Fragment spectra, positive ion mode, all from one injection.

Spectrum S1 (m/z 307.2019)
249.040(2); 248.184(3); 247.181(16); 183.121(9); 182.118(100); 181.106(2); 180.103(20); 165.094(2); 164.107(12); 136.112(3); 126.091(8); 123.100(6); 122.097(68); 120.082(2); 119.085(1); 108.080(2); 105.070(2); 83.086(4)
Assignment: Losses from the precursor: C2H4O2 to 247.181. Best ion formula, uncertain: C17H27N2O3+. Confidence 0.51. Observed at 308 s.

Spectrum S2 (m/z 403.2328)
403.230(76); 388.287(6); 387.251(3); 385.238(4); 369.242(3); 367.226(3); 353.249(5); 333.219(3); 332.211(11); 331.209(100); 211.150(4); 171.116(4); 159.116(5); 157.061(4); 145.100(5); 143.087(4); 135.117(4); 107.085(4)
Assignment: Best ion formula, uncertain: C18H36NaO8+. This scan alone may not settle the call. Confidence 0.66. Observed at 303 s.
Possible structures for C18H36O8 [M+Na]+ (probability): CCC(C)COCCOCCOCCOCCOCCOCCC(=O)O, p=0.15; CC(O)COC(C)COC(C)COC(C)COC(C)COCCC(=O)O, p=0.15; CCCCCOCCOCCOCCOCCOCCOCCC(=O)O, p=0.03; none of these, p=0.67

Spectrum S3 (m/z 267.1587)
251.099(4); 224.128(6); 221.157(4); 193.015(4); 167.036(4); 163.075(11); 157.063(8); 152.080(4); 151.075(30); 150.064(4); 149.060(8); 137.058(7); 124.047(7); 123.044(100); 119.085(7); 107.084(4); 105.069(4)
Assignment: Ion C15H23O4+, likely [M+H]+ of C15H22O4; structure open. Confidence 0.88. Observed at 325 s.

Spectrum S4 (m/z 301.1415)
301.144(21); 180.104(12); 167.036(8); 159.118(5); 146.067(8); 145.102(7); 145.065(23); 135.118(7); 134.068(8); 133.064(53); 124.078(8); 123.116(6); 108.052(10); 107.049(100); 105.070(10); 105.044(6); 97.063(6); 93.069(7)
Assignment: Best ion formula, uncertain: C18H21O4+. This scan alone may not settle the call. Confidence 0.83. Observed at 320 s.

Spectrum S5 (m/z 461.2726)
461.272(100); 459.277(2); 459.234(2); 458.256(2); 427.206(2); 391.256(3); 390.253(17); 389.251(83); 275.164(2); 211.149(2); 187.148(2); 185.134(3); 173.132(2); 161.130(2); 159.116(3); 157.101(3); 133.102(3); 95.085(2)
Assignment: Ion C21H42NaO9+, likely [M+Na]+ of C21H42O9; structure open. Confidence 0.74. Observed at 323 s.
Possible structures for C21H42O9 [M+Na]+ (probability): CC(O)COC(C)COC(C)COC(C)COC(C)COC(C)COCCC(=O)O, p=0.24; CC(O)COC(C)COC(C)COC(C)COC(C)COC(C)COC(C)C(=O)O (in silico), p=0.11; none of these, p=0.65

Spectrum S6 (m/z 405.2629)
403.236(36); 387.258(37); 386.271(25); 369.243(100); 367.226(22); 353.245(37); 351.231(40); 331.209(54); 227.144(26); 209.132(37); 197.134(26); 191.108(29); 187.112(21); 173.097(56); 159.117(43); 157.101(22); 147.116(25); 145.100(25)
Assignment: Losses from the precursor: 2 H2O to 369.243, 3 H2O to 351.231. Ion C24H37O5+, likely [M+H]+ of C24H36O5; structure open. Likely class: Steroids and steroid derivatives. Confidence 0.82. Observed at 313 s.

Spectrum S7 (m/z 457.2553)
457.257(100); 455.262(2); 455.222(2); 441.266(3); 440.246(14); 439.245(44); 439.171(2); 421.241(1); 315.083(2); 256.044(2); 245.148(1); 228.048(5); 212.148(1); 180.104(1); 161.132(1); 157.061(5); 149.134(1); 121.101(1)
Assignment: Losses from the precursor: H2O to 439.245. Ion C25H38NaO6+, likely [M+Na]+ of C25H38O6; structure open. This scan alone may not settle the call. Confidence 0.90. Observed at 314 s.

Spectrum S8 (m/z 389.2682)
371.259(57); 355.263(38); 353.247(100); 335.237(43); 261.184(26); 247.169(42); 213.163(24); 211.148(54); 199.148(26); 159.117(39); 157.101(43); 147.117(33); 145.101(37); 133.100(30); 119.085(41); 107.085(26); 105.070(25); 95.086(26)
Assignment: Losses from the precursor: H2O to 371.259, 2 H2O to 353.247, 3 H2O to 335.237. Likely CC(CCC(=O)O)C1CCC2C3C(O)C(O)C4CC(O)CCC4(C)C3CC(O)C12C or a close isomer (C24H40O6, [M+H-2H2O]+). Likely class: Steroids and steroid derivatives. Confidence 0.81. Observed at 318 s.
Possible structures (probability): 3beta,7alpha,12alpha-Trihydroxychol-5-en-24-oic Acid, CC(CCC(=O)O)C1CCC2C3C(O)C=C4CC(O)CCC4(C)C3CC(O)C12C as [M+H-H2O]+, p=0.11; CC(CCC(=O)O)C1CCC2C3C(O)C(O)C4CC(O)CCC4(C)C3CC(O)C12C as [M+H-2H2O]+, p=0.05; CC(CCC(=O)O)C1CCC2C3C(=O)C(O)C4CC(O)CCC4(C)C3CCC12C as [M+H-H2O]+, p=0.04; none of these, p=0.80

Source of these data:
Organism: Rattus norvegicus
Instrument: impact
Sample: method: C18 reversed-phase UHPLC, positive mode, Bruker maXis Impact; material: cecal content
Keywords: GNPS, Metabolomics
